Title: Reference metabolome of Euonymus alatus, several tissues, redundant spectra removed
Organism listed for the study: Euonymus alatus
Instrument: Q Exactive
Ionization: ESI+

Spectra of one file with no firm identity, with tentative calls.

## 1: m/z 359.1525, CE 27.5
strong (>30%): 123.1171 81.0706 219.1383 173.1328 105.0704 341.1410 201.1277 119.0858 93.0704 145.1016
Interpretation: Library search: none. Tentative formulas, best first: C20H24ClN2O2+, score 0.66; C17H27O6S+, score 0.22; C19H24N2O3P+, score 0.11. Top candidate: [M+H]+ of C20H23ClN2O2. Small ions: 173.1328 C13H17+, 145.1016 C11H13+, 123.1171 C9H15+, 119.0858 C9H11+, 105.0704 C8H9+, 93.0704 C7H9+, 81.0706 C6H9+.

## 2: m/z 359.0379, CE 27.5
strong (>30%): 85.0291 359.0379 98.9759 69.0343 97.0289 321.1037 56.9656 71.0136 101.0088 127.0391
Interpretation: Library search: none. Formula: undetermined. Small ions: 127.0391 C6H7O3+, 97.0289 C5H5O2+, 85.0291 C4H5O2+, 71.0136 C3H3O2+, 69.0343 C4H5O+.

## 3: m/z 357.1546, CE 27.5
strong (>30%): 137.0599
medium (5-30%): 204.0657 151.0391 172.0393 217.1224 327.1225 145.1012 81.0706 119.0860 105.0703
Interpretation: Likely formula C17H24O8 ([M+H]+, ion C17H25O8+).

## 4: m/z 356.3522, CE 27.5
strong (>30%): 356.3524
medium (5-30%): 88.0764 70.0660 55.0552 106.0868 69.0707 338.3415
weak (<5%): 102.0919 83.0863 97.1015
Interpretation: Fragments: 88.0764 C4H10NO+, 70.0660 C4H8N+. Likely n-oleyldiethanolamine, CCCCCCCCC=CCCCCCCCCN(CCO)CCO or a close isomer (C22H45NO2, [M+H]+).
Chance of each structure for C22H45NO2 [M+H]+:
  n-oleyldiethanolamine, CCCCCCCCC=CCCCCCCCCN(CCO)CCO, p=0.72
  other, p=0.28

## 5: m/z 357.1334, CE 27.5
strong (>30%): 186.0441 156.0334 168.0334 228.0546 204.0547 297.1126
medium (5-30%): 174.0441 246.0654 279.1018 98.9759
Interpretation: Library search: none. Formula: undetermined. Losses from the precursor: C2H4O2 to 297.1126.

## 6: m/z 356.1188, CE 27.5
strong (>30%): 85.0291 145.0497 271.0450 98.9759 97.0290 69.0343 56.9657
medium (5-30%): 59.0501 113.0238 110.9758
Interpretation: Likely formula C12H18O11 ([M+NH4]+, ion C12H22NO11+).
Chance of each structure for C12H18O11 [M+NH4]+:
  ascorbyl glucoside, O=C1OC(C(O)CO)C(O)=C1OC1OC(CO)C(O)C(O)C1O, p=0.26
  O=C1OC(C(O)CO)C(OC2OC(CO)C(O)C(O)C2O)C1=O, p=0.08
  O=C1OC(C(O)COC2OC(CO)C(O)C(O)C2O)C(=O)C1O, p=0.06
  other, p=0.60

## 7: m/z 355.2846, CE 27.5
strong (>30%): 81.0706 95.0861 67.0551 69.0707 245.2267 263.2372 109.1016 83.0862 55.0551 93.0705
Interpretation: Peaks explained: 95.0861 C7H11+, 81.0706 C6H9+, 67.0551 C5H7+. Likely formula C21H38O4 ([M+H]+, ion C21H39O4+).

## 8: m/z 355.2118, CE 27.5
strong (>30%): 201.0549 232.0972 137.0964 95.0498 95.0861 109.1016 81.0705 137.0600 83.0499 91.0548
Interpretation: The ion is C19H31O6+.

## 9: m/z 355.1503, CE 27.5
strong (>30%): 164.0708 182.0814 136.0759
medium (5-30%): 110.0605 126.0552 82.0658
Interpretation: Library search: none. Tentative formulas, best first: C16H23N2O7+, score 0.69. Top candidate: [M+H]+ of C16H22N2O7. If C16H23N2O7+: main product ions: 182.0814 C9H12NO3+, 164.0708 C9H10NO2+, 136.0759 C8H10NO+.

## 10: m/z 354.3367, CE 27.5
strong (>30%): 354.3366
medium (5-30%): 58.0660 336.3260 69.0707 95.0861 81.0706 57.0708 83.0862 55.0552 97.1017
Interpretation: Main product ions: 336.3260 C22H42NO+, 95.0861 C7H11+, 69.0707 C5H9+, 58.0660 C3H8N+. Likely formula C22H43NO2 ([M+H]+, ion C22H44NO2+).

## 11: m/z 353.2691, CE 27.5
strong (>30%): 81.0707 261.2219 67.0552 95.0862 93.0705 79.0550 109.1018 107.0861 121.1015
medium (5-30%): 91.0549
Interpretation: Fragments: 261.2219 C18H29O+, 95.0862 C7H11+, 81.0707 C6H9+, 67.0552 C5H7+. A weak lead: MG 18:3, C21H36O4, [M+H]+.

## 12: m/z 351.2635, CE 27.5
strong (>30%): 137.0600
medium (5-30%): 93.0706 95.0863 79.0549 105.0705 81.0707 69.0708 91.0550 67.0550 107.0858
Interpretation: Tentative composition C20H35N2O3+.
Chance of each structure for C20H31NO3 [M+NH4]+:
  N-[(4-hydroxy-3-methoxyphenyl)methyl]dodec-9-enamide, CCC=CCCCCCCCC(=O)NCc1ccc(O)c(OC)c1, p=0.13
  N-[(4-ethoxy-3-methoxyphenyl)methyl]-8-methylnon-6-enamide, CCOc1ccc(CNC(=O)CCCCC=CC(C)C)cc1OC, p=0.10
  other, p=0.77

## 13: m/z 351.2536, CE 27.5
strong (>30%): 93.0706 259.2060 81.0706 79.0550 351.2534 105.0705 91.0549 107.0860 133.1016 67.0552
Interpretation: Main product ions: 259.2060 C18H27O+, 93.0706 C7H9+, 81.0706 C6H9+. Likely formula C21H34O4 ([M+H]+, ion C21H35O4+).

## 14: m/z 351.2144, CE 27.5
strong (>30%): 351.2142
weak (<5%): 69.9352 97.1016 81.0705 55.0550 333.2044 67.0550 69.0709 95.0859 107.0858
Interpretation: Tentative composition C18H32NaO5+. The call may need more than this one scan.

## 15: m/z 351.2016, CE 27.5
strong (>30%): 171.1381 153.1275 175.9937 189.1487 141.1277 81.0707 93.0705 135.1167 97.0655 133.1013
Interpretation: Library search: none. Formula: undetermined. Losses from the precursor: C6H10O5 to 189.1487, C6H12O6 to 171.1381. Small ions: 153.1275 C10H17O+, 141.1277 C9H17O+, 135.1167 C10H15+, 133.1013 C10H13+, 97.0655 C6H9O+, 93.0705 C7H9+, 81.0707 C6H9+.
